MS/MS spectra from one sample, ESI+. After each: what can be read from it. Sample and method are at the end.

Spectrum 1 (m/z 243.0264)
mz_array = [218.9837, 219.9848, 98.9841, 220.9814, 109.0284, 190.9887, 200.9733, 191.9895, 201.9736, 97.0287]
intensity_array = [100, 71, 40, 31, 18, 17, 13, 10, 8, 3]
Best ion formula, uncertain: C6H12O8P+. Some main peaks are unassigned, so the spectrum may be mixed. It comes off at 14 s.

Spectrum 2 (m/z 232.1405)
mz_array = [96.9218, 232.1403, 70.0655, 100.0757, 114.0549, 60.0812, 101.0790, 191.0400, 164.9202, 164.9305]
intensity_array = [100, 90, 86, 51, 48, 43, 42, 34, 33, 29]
C8H18N5O3+; most likely C8H17N5O3 as [M+H]+. No structure assigned. The call may need more than this one scan. It comes off at 18 s.
Structure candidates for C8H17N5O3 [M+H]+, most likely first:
- Arginylglycine, N=C(N)NCCCC(N)C(=O)NCC(=O)O 0.45
- none of these 0.55
Fragment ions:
- 232.1403 C8H18N5O3+ precursor
- 114.0549 C5H8NO2+
- 100.0757 C5H10NO+
- 70.0655 C4H8N+
- 60.0812 C3H10N+

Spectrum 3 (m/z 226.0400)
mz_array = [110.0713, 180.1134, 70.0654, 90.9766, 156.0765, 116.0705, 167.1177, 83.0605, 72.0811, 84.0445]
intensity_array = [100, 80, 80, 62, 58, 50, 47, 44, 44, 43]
Small ions: 110.0713 C5H8N3+, 84.0445 C4H6NO+, 83.0605 C4H7N2+, 72.0811 C4H10N+, 70.0654 C4H8N+. Often a marker: 110.0713 (histidine immonium), 84.0445 (glutamate or glutamine fragment), 70.0654 (proline immonium); isomers are possible. No formula scored well. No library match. It comes off at 22 s.

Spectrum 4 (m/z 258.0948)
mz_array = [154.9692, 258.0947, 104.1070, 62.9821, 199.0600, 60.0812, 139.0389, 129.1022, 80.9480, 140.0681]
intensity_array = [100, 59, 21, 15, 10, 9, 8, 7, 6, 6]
Best ion formula, uncertain: C9H17NNaO6+. Another ion of the same compound would help confirm this. It comes off at 27 s.

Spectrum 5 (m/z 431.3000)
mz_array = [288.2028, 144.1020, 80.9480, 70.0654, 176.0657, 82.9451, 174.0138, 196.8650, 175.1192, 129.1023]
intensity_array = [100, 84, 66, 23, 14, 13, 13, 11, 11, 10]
Small ions: 144.1020 C7H14NO2+, 129.1023 C6H13N2O+, 70.0654 C4H8N+. Often a marker: 70.0654 (proline immonium); isomers are possible. No formula scored well. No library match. It comes off at 31 s.

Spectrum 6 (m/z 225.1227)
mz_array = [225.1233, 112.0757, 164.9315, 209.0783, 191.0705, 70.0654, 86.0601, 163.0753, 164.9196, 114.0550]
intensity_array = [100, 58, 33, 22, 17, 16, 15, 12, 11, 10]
Best ion formula, uncertain: C11H17N2O3+. A better scan would help confirm this. It comes off at 35 s.
Fragment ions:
- 225.1233 C11H17N2O3+ precursor
- 163.0753 C10H11O2+ (CH6N2O lost)
- 114.0550 C5H8NO2+
- 112.0757 C6H10NO+
- 86.0601 C4H8NO+
- 70.0654 C4H8N+

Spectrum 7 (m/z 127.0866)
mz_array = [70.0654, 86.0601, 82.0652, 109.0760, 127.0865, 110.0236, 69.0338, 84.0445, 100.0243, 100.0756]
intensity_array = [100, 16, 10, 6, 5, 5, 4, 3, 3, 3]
C6H11N2O+; most likely C6H10N2O as [M+H]+. No structure assigned. It comes off at 37 s.
Fragment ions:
- 127.0865 C6H11N2O+ precursor
- 109.0760 C6H9N2+ (H2O lost)
- 86.0601 C4H8NO+ (C2H3N lost)
- 82.0652 C5H8N+ (CH3NO lost)
- 70.0654 C4H8N+ (C2H3NO lost)
- 69.0338 C4H5O+ (C2H6N2 lost)

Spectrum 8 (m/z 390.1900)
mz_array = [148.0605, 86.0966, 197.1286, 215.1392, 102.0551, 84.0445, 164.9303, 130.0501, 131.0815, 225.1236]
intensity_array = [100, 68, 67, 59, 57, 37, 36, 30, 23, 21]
Small ions: 131.0815 C5H11N2O2+, 130.0501 C5H8NO3+, 102.0551 C4H8NO2+, 86.0966 C5H12N+, 84.0445 C4H6NO+. Often a marker: 86.0966 (leucine or isoleucine immonium), 84.0445 (glutamate or glutamine fragment); isomers are possible. No formula scored well. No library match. It comes off at 49 s.

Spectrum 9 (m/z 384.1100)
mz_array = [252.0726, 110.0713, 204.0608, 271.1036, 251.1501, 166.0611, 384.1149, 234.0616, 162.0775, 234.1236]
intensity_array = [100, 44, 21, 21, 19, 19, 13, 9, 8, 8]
Small ions: 162.0775 C7H8N5+, 110.0713 C5H8N3+. Often a marker: 110.0713 (histidine immonium); isomers are possible. No formula scored well. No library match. It comes off at 50 s.

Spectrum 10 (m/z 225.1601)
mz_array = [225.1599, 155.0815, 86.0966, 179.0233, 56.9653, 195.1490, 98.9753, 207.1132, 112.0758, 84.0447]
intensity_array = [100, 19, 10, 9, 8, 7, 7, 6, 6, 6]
C12H21N2O2+; most likely C12H20N2O2 as [M+H]+. No structure assigned. It comes off at 57 s.
Fragment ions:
- 225.1599 C12H21N2O2+ precursor
- 195.1490 C11H19N2O+ (CH2O lost)
- 155.0815 C7H11N2O2+ (C5H10 lost)
- 112.0758 C6H10NO+
- 86.0966 C5H12N+
- 84.0447 C4H6NO+

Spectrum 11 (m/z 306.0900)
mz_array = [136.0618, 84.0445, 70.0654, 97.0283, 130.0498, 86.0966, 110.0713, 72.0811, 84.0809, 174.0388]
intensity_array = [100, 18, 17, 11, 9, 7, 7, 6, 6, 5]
Small ions: 110.0713 C5H8N3+, 97.0283 C5H5O2+, 86.0966 C5H12N+, 84.0809 C5H10N+, 84.0445 C4H6NO+, 72.0811 C4H10N+, 70.0654 C4H8N+. Often a marker: 84.0445 (glutamate or glutamine fragment), 70.0654 (proline immonium); isomers are possible. No formula scored well. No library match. It comes off at 69 s.

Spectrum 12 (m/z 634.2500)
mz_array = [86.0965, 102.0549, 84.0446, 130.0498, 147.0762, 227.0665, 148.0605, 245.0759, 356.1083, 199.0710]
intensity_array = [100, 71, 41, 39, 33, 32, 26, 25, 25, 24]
Small ions: 147.0762 C5H11N2O3+, 130.0498 C5H8NO3+, 102.0549 C4H8NO2+, 86.0965 C5H12N+, 84.0446 C4H6NO+. Often a marker: 86.0965 (leucine or isoleucine immonium), 84.0446 (glutamate or glutamine fragment); isomers are possible. No formula scored well. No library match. It comes off at 73 s.

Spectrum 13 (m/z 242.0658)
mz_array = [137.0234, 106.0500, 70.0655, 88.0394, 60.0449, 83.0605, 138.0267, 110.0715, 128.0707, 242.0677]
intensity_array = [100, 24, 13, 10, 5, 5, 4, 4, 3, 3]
[M+H]+ of C10H11NO6; best candidate, uncertain: N-(2,3-Dihydroxybenzoyl)-serine, O=C(NC(CO)C(=O)O)c1cccc(O)c1O. Class: Carboxylic acids and derivatives. It comes off at 78 s.
Structure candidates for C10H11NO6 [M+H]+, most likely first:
- N-(2,3-Dihydroxybenzoyl)-serine, O=C(NC(CO)C(=O)O)c1cccc(O)c1O 0.51
- 2-[(2,4-dihydroxybenzoyl)amino]-3-hydroxypropanoic acid, O=C(NC(CO)C(=O)O)c1ccc(O)cc1O 0.14
- 2-[(2,6-dihydroxybenzoyl)amino]-3-hydroxypropanoic acid, O=C(NC(CO)C(=O)O)c1c(O)cccc1O 0.07
- none of these 0.28
Fragment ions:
- 242.0677 C10H12NO6+ precursor
- 137.0234 C7H5O3+
- 106.0500 C3H8NO3+
- 88.0394 C3H6NO2+
- 70.0655 C4H8N+
- 60.0449 C2H6NO+

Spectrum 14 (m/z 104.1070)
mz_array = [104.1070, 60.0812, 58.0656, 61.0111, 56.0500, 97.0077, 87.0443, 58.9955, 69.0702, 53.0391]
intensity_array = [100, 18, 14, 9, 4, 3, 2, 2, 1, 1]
[M]+ of C5H14NO, probably Choline, C[N+](C)(C)CCO. Class: Organonitrogen compounds. It comes off at 78 s.
Structure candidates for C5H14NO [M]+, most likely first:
- Choline, C[N+](C)(C)CCO 0.89
- none of these 0.11
Fragment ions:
- 104.1070 C5H14NO+ precursor
- 69.0702 C5H9+ (H2O + NH3 lost)
- 60.0812 C3H10N+ protonated trimethylamine
- 58.0656 C3H8N+ dimethyliminium
- 56.0500 C3H6N+ (C2H8O lost)
- 53.0391 C4H5+ (CH9NO lost)

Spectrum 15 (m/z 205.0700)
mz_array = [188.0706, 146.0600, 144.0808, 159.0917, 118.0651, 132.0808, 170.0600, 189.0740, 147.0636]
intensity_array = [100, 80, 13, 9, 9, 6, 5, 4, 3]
No formula scored well. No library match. It comes off at 84 s.

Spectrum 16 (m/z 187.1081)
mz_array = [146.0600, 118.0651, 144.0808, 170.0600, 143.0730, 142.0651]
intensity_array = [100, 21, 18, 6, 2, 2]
No formula scored well. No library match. It comes off at 87 s.

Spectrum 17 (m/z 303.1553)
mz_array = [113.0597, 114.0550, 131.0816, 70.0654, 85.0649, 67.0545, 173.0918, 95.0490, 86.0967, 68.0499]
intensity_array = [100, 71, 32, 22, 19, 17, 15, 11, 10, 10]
[M+H]+ of C13H22N2O6, probably CC(=O)NC(CCCN(O)C(=O)C=C(C)CCO)C(=O)O. It comes off at 88 s.
Structure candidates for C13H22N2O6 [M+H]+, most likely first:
- CC(=O)NC(CCCN(O)C(=O)C=C(C)CCO)C(=O)O 0.74
- none of these 0.26
Fragment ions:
- 173.0918 C7H13N2O3+
- 131.0816 C5H11N2O2+
- 114.0550 C5H8NO2+
- 113.0597 C6H9O2+ (piece *C(=O)C=C(C)CCO)
- 95.0490 C6H7O+
- 86.0967 C5H12N+
- 85.0649 C5H9O+ (piece *C=C(C)CCO)
- 70.0654 C4H8N+
- 68.0499 C4H6N+
- 67.0545 C5H7+

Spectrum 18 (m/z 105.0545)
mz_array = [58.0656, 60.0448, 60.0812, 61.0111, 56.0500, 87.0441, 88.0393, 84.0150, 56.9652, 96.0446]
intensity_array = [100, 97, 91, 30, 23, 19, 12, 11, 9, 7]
C4H9O3+; most likely C4H8O3 as [M+H]+. No structure assigned. It comes off at 94 s.

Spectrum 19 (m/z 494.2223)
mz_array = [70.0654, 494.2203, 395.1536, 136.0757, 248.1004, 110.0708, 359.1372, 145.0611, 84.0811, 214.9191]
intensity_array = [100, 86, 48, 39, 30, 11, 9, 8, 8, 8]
C20H33N5NaO8+; most likely C20H33N5O8 as [M+Na]+. No structure assigned. Another ion of the same compound would help confirm this. It comes off at 96 s.
Fragment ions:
- 494.2203 C20H33N5NaO8+ precursor
- 395.1536 C15H24N4NaO7+ (C5H9NO lost)
- 248.1004 C10H15N3NaO3+
- 145.0611 C5H9N2O3+
- 136.0757 C8H10NO+
- 110.0708 C5H8N3+
- 84.0811 C5H10N+
- 70.0654 C4H8N+

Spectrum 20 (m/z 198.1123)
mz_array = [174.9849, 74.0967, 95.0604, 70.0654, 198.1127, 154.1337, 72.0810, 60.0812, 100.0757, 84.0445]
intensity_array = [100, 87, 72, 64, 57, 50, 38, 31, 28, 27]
Best ion formula, uncertain: C10H16NO3+. It comes off at 97 s.
Fragment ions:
- 198.1127 C10H16NO3+ precursor
- 100.0757 C5H10NO+ (C5H6O2 lost)
- 84.0445 C4H6NO+
- 74.0967 C4H12N+
- 72.0810 C4H10N+
- 70.0654 C4H8N+
- 60.0812 C3H10N+

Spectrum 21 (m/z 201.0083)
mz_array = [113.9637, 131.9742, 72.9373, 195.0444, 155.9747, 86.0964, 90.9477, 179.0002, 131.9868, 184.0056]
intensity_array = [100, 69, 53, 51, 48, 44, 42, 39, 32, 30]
Reads as inorganic or metal-containing ion. It comes off at 100 s.

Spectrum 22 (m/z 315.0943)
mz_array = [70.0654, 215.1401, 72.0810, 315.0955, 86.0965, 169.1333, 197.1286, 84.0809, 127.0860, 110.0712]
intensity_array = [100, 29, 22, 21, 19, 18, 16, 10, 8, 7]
Small ions: 110.0712 C5H8N3+, 86.0965 C5H12N+, 84.0809 C5H10N+, 72.0810 C4H10N+, 70.0654 C4H8N+. Often a marker: 86.0965 (leucine or isoleucine immonium), 70.0654 (proline immonium); isomers are possible. Candidate ion formulas, none certain: C12H19N4O2S2+ (score 0.10, explains 69%). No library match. It comes off at 116 s.

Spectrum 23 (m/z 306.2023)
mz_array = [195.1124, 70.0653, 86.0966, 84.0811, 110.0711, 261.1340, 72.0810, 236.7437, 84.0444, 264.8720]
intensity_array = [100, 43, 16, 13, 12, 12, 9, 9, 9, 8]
Small ions: 86.0966 C5H12N+, 84.0811 C5H10N+, 84.0444 C4H6NO+, 72.0810 C4H10N+, 70.0653 C4H8N+. Often a marker: 86.0966 (leucine or isoleucine immonium), 70.0653 (proline immonium); isomers are possible. Candidate ion formulas, none certain: C13H28N3O5+ (score 0.21, explains 73%). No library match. It comes off at 120 s.

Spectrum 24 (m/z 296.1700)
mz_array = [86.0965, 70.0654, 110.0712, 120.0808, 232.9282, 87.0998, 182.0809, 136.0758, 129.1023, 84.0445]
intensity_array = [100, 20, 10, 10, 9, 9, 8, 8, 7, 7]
Small ions: 129.1023 C6H13N2O+, 110.0712 C5H8N3+, 86.0965 C5H12N+, 84.0445 C4H6NO+, 70.0654 C4H8N+. Often a marker: 86.0965 (leucine or isoleucine immonium), 70.0654 (proline immonium); isomers are possible. Candidate ion formulas, none certain: C12H26NO7+ (score 0.43, explains 67%). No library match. It comes off at 124 s.

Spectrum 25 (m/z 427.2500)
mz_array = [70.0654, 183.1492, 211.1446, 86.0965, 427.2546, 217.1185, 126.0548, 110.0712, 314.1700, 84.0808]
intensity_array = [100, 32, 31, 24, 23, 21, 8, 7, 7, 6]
Small ions: 110.0712 C5H8N3+, 86.0965 C5H12N+, 84.0808 C5H10N+, 70.0654 C4H8N+. Often a marker: 86.0965 (leucine or isoleucine immonium), 70.0654 (proline immonium); isomers are possible. No formula scored well. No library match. It comes off at 127 s.

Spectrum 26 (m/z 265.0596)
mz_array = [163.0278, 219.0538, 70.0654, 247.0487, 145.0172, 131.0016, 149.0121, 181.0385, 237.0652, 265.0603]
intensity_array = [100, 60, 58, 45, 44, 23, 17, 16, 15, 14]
Mass differences fit H2O to 247.0487, CO to 237.0652, CH2O2 to 219.0538. Small ions: 70.0654 C4H8N+. Often a marker: 70.0654 (proline immonium); isomers are possible. No formula scored well. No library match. It comes off at 129 s.

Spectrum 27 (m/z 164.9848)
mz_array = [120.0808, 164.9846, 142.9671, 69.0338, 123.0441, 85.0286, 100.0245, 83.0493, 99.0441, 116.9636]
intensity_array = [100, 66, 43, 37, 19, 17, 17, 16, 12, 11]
Mass differences fit SO3 to 85.0286. Small ions: 85.0286 C4H5O2+, 69.0338 C4H5O+. No formula scored well. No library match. It comes off at 130 s.

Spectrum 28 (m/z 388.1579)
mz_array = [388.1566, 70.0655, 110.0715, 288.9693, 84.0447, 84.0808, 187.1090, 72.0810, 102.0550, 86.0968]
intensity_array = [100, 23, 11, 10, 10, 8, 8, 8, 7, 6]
Small ions: 102.0550 C4H8NO2+, 86.0968 C5H12N+, 84.0808 C5H10N+, 84.0447 C4H6NO+, 72.0810 C4H10N+, 70.0655 C4H8N+. Often a marker: 86.0968 (leucine or isoleucine immonium), 84.0808 (lysine or pipecolate immonium), 84.0447 (glutamate or glutamine fragment); isomers are possible. No formula scored well. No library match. It comes off at 132 s.

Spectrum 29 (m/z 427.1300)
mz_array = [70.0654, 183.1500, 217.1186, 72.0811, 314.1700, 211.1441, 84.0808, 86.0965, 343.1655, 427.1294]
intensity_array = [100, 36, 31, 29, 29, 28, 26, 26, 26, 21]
Small ions: 86.0965 C5H12N+, 84.0808 C5H10N+, 72.0811 C4H10N+, 70.0654 C4H8N+. Often a marker: 86.0965 (leucine or isoleucine immonium), 84.0808 (lysine or pipecolate immonium), 70.0654 (proline immonium); isomers are possible. No formula scored well. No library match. It comes off at 152 s.

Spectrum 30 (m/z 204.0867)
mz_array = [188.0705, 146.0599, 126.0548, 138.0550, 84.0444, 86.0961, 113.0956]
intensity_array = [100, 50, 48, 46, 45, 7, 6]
Best ion formula, uncertain: C8H14NO5+. Some main peaks are unassigned, so the spectrum may be mixed. It comes off at 162 s.

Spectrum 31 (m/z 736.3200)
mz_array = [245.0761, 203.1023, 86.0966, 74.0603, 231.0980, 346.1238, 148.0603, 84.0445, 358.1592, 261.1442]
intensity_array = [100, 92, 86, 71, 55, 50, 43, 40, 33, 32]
Small ions: 86.0966 C5H12N+, 84.0445 C4H6NO+, 74.0603 C3H8NO+. Often a marker: 86.0966 (leucine or isoleucine immonium), 84.0445 (glutamate or glutamine fragment); isomers are possible. No formula scored well. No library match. It comes off at 165 s.

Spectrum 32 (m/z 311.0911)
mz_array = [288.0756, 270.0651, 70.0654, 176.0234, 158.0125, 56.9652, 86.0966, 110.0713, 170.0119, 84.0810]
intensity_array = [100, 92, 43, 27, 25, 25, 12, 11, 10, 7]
Small ions: 110.0713 C5H8N3+, 86.0966 C5H12N+, 84.0810 C5H10N+, 70.0654 C4H8N+. Often a marker: 70.0654 (proline immonium); isomers are possible. No formula scored well. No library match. It comes off at 166 s.

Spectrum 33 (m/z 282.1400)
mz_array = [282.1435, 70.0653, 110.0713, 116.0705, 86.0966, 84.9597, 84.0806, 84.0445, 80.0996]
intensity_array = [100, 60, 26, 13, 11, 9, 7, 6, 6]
Small ions: 110.0713 C5H8N3+, 70.0653 C4H8N+. Often a marker: 110.0713 (histidine immonium), 70.0653 (proline immonium); isomers are possible. No formula scored well. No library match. It comes off at 171 s.

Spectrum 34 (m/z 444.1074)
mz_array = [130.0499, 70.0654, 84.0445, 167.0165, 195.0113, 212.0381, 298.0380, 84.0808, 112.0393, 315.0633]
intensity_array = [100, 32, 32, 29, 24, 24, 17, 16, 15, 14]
Candidate ion formulas, none certain: C17H22N3O9S+ (score 0.77, explains 98%). The first would be C17H21N3O9S as [M+H]+. If C17H22N3O9S+: assigned ions: 315.0633 C12H15N2O6S+, 298.0380 C12H12NO6S+, 212.0381 C9H10NO3S+, 195.0113 C9H7O3S+, 167.0165 C8H7O2S+, 130.0499 C5H8NO3+, 112.0393 C5H6NO2+, 84.0808 C5H10N+, 84.0445 C4H6NO+, 70.0654 C4H8N+. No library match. It comes off at 183 s.

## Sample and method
Species: Escherichia coli
Mass spectrometer: Q Exactive
Preparation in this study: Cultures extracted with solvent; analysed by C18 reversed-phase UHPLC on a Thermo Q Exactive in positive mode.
Method: C18 RP-UHPLC positive, Q Exactive
Study: cheese cultures - Jan 2018
Repository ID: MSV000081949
